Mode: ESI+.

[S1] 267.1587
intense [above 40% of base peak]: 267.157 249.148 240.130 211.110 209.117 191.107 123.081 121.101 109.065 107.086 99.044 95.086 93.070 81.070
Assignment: Losses from the precursor: H2O to 249.148, C6H10O4 to 121.101. Small ions: 123.081 C8H11O+, 121.101 C9H13+, 109.065 C7H9O+, 107.086 C8H11+, 99.044 C5H7O2+, 95.086 C7H11+, 93.070 C7H9+, 81.070 C6H9+. It comes off at 202 s.

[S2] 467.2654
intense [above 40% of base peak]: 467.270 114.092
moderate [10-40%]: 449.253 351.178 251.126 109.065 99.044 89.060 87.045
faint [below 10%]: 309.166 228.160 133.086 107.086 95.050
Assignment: Small ions: 114.092 C6H12NO+, 109.065 C7H9O+, 107.086 C8H11+, 99.044 C5H7O2+, 95.050 C6H7O+, 89.060 C4H9O2+, 87.045 C4H7O2+. Often a marker: 89.060 (polyethylene glycol unit); isomers are possible. It comes off at 190 s.

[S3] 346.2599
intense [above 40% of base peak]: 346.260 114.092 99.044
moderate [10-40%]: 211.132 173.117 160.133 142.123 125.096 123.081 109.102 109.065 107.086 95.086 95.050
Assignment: Best ion formula, uncertain: C18H36NO5+. It comes off at 194 s.
Peak assignments: m/z 95.050 C6H7O+; m/z 95.086 C7H11+; m/z 99.044 C5H7O2+; m/z 107.086 C8H11+; m/z 109.065 C7H9O+; m/z 109.102 C8H13+; m/z 114.092 C6H12NO+; m/z 123.081 C8H11O+; m/z 125.096 C8H13O+; m/z 142.123 C8H16NO+; m/z 160.133 C8H18NO2+; m/z 173.117 C9H17O3+; m/z 346.260 C18H36NO5+ precursor

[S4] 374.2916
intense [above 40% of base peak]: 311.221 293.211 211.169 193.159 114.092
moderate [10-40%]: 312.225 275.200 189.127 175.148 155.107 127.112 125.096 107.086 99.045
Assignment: Small ions: 127.112 C8H15O+, 125.096 C8H13O+, 114.092 C6H12NO+, 107.086 C8H11+, 99.045 C5H7O2+. Ranked ion formulas (unconfirmed): C20H40NO5+, score 0.32. It comes off at 199 s.

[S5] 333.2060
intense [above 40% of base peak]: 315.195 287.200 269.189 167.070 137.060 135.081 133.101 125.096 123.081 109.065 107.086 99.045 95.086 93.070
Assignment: Losses from the precursor: H2O to 315.195, CH2O2 to 287.200, CH2O2 + H2O to 269.189. Small ions: 135.081 C9H11O+, 125.096 C8H13O+, 123.081 C8H11O+, 109.065 C7H9O+, 107.086 C8H11+, 99.045 C5H7O2+, 95.086 C7H11+, 93.070 C7H9+. It comes off at 201 s.

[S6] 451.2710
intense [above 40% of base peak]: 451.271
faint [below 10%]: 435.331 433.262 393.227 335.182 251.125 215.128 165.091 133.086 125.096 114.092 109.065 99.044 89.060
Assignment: Losses from the precursor: H2O to 433.262. Small ions: 125.096 C8H13O+, 114.092 C6H12NO+, 109.065 C7H9O+, 99.044 C5H7O2+, 89.060 C4H9O2+. Often a marker: 89.060 (polyethylene glycol unit); isomers are possible. It comes off at 202 s.

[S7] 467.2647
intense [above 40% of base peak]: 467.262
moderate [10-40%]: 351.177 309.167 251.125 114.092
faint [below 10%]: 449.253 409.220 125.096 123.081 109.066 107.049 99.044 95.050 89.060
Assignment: Small ions: 125.096 C8H13O+, 123.081 C8H11O+, 114.092 C6H12NO+, 107.049 C7H7O+, 99.044 C5H7O2+, 95.050 C6H7O+, 89.060 C4H9O2+. Often a marker: 89.060 (polyethylene glycol unit); isomers are possible. It comes off at 196 s.

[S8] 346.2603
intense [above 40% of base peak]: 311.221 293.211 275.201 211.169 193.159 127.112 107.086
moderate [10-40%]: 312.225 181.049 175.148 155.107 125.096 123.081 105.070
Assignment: Likely formula C18H32O5 ([M+NH4]+, ion C18H36NO5+). It comes off at 203 s.
Peak assignments: m/z 105.070 C8H9+; m/z 107.086 C8H11+; m/z 123.081 C8H11O+; m/z 125.096 C8H13O+; m/z 127.112 C8H15O+; m/z 155.107 C9H15O2+; m/z 175.148 C13H19+; m/z 211.169 C13H23O2+; m/z 275.201 C18H27O2+ (H9NO3 lost); m/z 293.211 C18H29O3+ (2 H2O + NH3 lost); m/z 311.221 C18H31O4+ (H2O + NH3 lost)

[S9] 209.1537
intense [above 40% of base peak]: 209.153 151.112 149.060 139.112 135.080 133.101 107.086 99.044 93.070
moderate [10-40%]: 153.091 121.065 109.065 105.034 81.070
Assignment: Likely formula C13H20O2 ([M+H]+, ion C13H21O2+). It comes off at 200 s.
Peak assignments: m/z 81.070 C6H9+; m/z 93.070 C7H9+; m/z 99.044 C5H7O2+; m/z 105.034 C7H5O+; m/z 107.086 C8H11+; m/z 109.065 C7H9O+; m/z 121.065 C8H9O+ (C5H12O lost); m/z 135.080 C9H11O+ (C4H10O lost); m/z 139.112 C9H15O+ (C4H6O lost); m/z 151.112 C10H15O+ (C3H6O lost); m/z 153.091 C9H13O2+ (C4H8 lost); m/z 209.153 C13H21O2+ precursor

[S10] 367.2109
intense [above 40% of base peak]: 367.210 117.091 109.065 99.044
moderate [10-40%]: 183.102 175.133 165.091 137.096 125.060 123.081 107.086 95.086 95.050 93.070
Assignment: Best ion formula, uncertain: C20H31O6+. This scan alone may not settle the call. It comes off at 198 s.
Peak assignments: m/z 93.070 C7H9+; m/z 95.050 C6H7O+; m/z 95.086 C7H11+; m/z 99.044 C5H7O2+; m/z 107.086 C8H11+; m/z 109.065 C7H9O+; m/z 117.091 C6H13O2+; m/z 123.081 C8H11O+; m/z 125.060 C7H9O2+; m/z 137.096 C9H13O+; m/z 165.091 C10H13O2+; m/z 175.133 C9H19O3+; m/z 183.102 C10H15O3+; m/z 367.210 C20H31O6+ precursor

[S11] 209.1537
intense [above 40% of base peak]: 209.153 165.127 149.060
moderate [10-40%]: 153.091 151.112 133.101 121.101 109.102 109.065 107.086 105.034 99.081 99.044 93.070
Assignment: Likely formula C13H20O2 ([M+H]+, ion C13H21O2+). It comes off at 189 s.
Peak assignments: m/z 93.070 C7H9+; m/z 99.044 C5H7O2+; m/z 99.081 C6H11O+; m/z 105.034 C7H5O+; m/z 107.086 C8H11+; m/z 109.065 C7H9O+; m/z 109.102 C8H13+; m/z 121.101 C9H13+ (C4H8O2 lost); m/z 151.112 C10H15O+ (C3H6O lost); m/z 153.091 C9H13O2+ (C4H8 lost); m/z 165.127 C11H17O+ (C2H4O lost); m/z 209.153 C13H21O2+ precursor

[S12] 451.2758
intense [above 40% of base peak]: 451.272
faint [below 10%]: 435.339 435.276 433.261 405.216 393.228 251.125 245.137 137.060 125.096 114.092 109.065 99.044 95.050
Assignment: Small ions: 125.096 C8H13O+, 114.092 C6H12NO+, 109.065 C7H9O+, 99.044 C5H7O2+, 95.050 C6H7O+. It comes off at 197 s.

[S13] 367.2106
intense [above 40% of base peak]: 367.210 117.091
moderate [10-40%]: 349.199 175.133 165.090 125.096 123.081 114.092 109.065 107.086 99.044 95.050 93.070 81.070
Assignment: Losses from the precursor: H2O to 349.199. Small ions: 125.096 C8H13O+, 123.081 C8H11O+, 117.091 C6H13O2+, 114.092 C6H12NO+, 109.065 C7H9O+, 107.086 C8H11+, 99.044 C5H7O2+, 95.050 C6H7O+, 93.070 C7H9+, 81.070 C6H9+. It comes off at 192 s.

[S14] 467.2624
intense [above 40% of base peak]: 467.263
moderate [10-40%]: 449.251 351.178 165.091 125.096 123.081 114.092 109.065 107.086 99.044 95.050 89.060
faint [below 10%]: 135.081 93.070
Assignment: Best ion formula, uncertain: C23H40NaO8+. This scan alone may not settle the call. It comes off at 202 s.
Peak assignments: m/z 89.060 C4H9O2+; m/z 93.070 C7H9+; m/z 95.050 C6H7O+; m/z 99.044 C5H7O2+; m/z 107.086 C8H11+; m/z 109.065 C7H9O+; m/z 123.081 C8H11O+; m/z 125.096 C8H13O+; m/z 135.081 C9H11O+; m/z 165.091 C10H13O2+; m/z 351.178 C17H28NaO6+; m/z 449.251 C23H38NaO7+ (H2O lost); m/z 467.263 C23H40NaO8+ precursor

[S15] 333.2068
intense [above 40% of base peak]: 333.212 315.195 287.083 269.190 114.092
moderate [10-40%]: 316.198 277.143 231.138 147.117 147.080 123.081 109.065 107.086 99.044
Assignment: Losses from the precursor: CH2O2 + H2O to 269.190. Small ions: 147.117 C11H15+, 123.081 C8H11O+, 114.092 C6H12NO+, 109.065 C7H9O+, 107.086 C8H11+, 99.044 C5H7O2+. It comes off at 192 s.

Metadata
Source given for the study: environmental samples
MS platform: Q Exactive
Study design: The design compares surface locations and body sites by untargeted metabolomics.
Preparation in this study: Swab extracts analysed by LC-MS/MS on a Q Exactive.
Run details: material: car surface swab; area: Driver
Data set: MS Human habitat Group 3
